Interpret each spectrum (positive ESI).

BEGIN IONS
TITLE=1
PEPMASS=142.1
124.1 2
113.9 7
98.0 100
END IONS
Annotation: Tentative composition C6H12N3O+. This scan alone may not settle the call. RT = 13.2 min Energy setting: 35.

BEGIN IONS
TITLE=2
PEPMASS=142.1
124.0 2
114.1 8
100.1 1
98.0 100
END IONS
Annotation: Tentative composition C6H12N3O+. This scan alone may not settle the call. RT = 13.3 min Energy setting: 35.

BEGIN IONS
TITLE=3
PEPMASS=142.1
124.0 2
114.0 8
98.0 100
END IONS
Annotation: Tentative composition C6H12N3O+. This scan alone may not settle the call. RT = 13.3 min Energy setting: 35.

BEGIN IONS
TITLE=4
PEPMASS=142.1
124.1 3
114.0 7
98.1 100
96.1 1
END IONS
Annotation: Tentative composition C6H12N3O+. This scan alone may not settle the call. RT = 13.4 min Energy setting: 35.

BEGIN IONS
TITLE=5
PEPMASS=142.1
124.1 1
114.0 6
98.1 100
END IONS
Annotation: Tentative composition C6H12N3O+. This scan alone may not settle the call. RT = 13.4 min Energy setting: 35.

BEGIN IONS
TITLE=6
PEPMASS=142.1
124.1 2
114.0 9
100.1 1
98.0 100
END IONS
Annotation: Tentative composition C6H12N3O+. This scan alone may not settle the call. RT = 13.4 min Energy setting: 35.

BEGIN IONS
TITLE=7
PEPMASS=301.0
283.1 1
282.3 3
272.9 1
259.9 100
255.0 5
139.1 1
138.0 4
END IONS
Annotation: Reads as inorganic or metal-containing ion. (p = 0.65). RT = 13.6 min Energy setting: 35.

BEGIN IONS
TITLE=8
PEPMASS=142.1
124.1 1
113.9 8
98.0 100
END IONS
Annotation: Tentative composition C6H12N3O+. This scan alone may not settle the call. RT = 13.6 min Energy setting: 35.

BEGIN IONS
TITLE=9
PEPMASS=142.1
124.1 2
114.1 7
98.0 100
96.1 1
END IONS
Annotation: Tentative composition C6H12N3O+. This scan alone may not settle the call. RT = 13.6 min Energy setting: 35.

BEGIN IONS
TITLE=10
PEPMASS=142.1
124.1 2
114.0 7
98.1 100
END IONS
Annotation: Tentative composition C6H12N3O+. RT = 13.7 min Energy setting: 35.

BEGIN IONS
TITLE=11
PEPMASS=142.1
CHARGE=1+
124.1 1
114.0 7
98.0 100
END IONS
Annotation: Tentative composition C6H12N3O+. This scan alone may not settle the call. RT = 13.8 min Energy setting: 35.

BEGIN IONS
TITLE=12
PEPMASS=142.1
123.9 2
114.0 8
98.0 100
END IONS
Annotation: Tentative composition C6H12N3O+. This scan alone may not settle the call. RT = 13.8 min Energy setting: 35.

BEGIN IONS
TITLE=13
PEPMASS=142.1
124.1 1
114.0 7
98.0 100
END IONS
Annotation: Tentative composition C6H12N3O+. This scan alone may not settle the call. RT = 13.9 min Energy setting: 35.

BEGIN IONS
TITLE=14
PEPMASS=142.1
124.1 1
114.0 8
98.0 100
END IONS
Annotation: Tentative composition C6H12N3O+. RT = 14.0 min Energy setting: 35.

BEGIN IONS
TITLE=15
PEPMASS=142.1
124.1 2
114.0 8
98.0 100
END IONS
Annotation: Tentative composition C6H12N3O+. This scan alone may not settle the call. RT = 14.0 min Energy setting: 35.

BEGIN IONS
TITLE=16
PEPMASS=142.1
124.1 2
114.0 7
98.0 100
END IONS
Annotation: Tentative composition C6H12N3O+. This scan alone may not settle the call. RT = 14.0 min Energy setting: 35.

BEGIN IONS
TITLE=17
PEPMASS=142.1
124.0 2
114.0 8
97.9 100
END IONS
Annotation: Tentative composition C6H12N3O+. This scan alone may not settle the call. RT = 14.1 min Energy setting: 35.

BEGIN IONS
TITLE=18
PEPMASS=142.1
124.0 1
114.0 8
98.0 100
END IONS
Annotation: Tentative composition C6H12N3O+. This scan alone may not settle the call. RT = 14.1 min Energy setting: 35.

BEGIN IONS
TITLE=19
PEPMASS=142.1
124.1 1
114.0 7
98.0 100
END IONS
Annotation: Tentative composition C6H12N3O+. This scan alone may not settle the call. RT = 14.1 min Energy setting: 35.

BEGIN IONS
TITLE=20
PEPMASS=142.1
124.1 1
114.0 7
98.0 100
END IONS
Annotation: Tentative composition C6H12N3O+. This scan alone may not settle the call. RT = 14.2 min Energy setting: 35.

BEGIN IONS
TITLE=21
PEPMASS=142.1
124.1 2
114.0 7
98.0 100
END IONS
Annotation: Tentative composition C6H12N3O+. This scan alone may not settle the call. RT = 14.2 min Energy setting: 35.

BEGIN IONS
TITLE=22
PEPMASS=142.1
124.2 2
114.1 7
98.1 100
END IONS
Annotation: Tentative composition C6H12N3O+. This scan alone may not settle the call. RT = 14.2 min Energy setting: 35.

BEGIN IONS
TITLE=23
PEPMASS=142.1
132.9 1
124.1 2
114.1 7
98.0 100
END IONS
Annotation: Tentative composition C6H12N3O+. This scan alone may not settle the call. RT = 14.3 min Energy setting: 35.

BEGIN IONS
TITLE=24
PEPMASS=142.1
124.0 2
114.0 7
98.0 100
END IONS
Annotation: Tentative composition C6H12N3O+. This scan alone may not settle the call. RT = 14.3 min Energy setting: 35.

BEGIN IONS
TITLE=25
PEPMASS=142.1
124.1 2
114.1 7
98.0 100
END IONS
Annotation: Tentative composition C6H12N3O+. This scan alone may not settle the call. RT = 14.3 min Energy setting: 35.

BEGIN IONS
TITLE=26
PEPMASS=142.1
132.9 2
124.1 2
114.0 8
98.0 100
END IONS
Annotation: Tentative composition C6H12N3O+. This scan alone may not settle the call. RT = 14.4 min Energy setting: 35.

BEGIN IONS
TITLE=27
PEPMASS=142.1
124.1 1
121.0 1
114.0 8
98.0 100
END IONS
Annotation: Tentative composition C6H12N3O+. This scan alone may not settle the call. RT = 14.4 min Energy setting: 35.

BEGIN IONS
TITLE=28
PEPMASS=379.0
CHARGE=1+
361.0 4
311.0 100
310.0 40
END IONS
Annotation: Reads as inorganic or metal-containing ion. (p = 0.80). RT = 14.4 min Energy setting: 35.

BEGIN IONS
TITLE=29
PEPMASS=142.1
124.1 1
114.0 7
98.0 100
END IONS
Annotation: Tentative composition C6H12N3O+. This scan alone may not settle the call. RT = 14.4 min Energy setting: 35.

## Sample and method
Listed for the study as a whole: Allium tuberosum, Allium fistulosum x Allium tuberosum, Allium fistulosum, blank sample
Acquired on: LTQ-FT (Thermo Fisher Scientific)
This injection: cultivar: Nakamidori; tissue: leaf; organism: Allium fistulosum x Allium tuberosum
Dataset: Comaparaive metabolite analysis of three Allium species
Repository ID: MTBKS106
